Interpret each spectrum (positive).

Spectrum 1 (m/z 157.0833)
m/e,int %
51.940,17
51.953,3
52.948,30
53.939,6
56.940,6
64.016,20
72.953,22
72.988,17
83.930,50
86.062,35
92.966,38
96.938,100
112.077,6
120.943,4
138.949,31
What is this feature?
Likely inorganic or metal-containing ion.

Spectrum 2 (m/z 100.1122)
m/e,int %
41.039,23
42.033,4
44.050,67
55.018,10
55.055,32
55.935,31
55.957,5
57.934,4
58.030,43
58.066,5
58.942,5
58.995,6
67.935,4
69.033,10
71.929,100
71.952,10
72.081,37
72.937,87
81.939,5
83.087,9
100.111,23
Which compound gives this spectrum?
C6H14N+; most likely C6H13N as [M+H]+. No structure assigned. Much of the strong signal is not assigned to this ion.

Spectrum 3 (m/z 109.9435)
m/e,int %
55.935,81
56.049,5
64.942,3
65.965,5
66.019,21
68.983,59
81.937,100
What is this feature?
Likely inorganic or metal-containing ion.

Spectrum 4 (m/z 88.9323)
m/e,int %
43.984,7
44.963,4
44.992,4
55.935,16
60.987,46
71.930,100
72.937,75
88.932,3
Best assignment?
Likely inorganic or metal-containing ion.

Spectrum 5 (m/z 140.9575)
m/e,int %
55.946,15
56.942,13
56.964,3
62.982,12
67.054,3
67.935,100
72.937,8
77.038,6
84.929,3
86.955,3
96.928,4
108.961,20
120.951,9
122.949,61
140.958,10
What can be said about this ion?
Likely inorganic or metal-containing ion.

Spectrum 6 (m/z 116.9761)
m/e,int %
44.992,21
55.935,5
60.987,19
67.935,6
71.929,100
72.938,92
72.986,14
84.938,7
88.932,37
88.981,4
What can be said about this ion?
Likely inorganic or metal-containing ion.

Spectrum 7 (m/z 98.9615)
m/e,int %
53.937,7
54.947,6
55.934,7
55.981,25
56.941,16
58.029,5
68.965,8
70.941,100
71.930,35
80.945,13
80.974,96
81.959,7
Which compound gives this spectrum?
Likely inorganic or metal-containing ion.

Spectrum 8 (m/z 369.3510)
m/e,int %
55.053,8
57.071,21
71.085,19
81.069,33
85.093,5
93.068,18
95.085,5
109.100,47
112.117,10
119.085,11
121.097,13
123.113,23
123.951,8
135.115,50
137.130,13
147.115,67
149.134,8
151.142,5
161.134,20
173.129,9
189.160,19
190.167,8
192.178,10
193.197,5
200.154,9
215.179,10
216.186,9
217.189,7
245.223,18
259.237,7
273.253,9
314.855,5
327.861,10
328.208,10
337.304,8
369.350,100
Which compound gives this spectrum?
By mass alone: 119.085 C9H11+, 95.085 C7H11+, 71.085 C5H11+. No confident formula. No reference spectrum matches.

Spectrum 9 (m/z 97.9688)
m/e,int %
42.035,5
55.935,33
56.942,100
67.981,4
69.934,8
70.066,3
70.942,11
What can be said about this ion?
Likely inorganic or metal-containing ion.

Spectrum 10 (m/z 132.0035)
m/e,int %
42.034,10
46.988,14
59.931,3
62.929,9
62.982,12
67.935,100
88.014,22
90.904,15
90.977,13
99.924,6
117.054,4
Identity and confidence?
Likely inorganic or metal-containing ion.

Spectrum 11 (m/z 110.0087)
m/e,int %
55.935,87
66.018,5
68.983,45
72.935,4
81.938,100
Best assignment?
Likely inorganic or metal-containing ion.

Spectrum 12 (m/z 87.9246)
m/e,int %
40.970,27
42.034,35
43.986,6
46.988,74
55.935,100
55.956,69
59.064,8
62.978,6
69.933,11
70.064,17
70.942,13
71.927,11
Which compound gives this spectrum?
Likely inorganic or metal-containing ion.

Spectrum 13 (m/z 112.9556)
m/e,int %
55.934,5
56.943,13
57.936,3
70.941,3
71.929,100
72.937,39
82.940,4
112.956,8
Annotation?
Likely inorganic or metal-containing ion.

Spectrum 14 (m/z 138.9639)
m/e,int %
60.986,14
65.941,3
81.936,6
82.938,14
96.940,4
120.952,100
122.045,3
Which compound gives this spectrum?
Likely inorganic or metal-containing ion.

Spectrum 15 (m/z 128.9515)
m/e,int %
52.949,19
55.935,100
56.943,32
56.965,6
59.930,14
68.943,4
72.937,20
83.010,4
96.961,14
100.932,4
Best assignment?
Likely inorganic or metal-containing ion.

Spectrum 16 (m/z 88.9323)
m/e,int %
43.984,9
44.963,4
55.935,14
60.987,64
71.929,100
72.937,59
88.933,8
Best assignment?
Likely inorganic or metal-containing ion.

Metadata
Source: Homo sapiens
Acquired on: 6545 Q-TOF LC/MS
Title: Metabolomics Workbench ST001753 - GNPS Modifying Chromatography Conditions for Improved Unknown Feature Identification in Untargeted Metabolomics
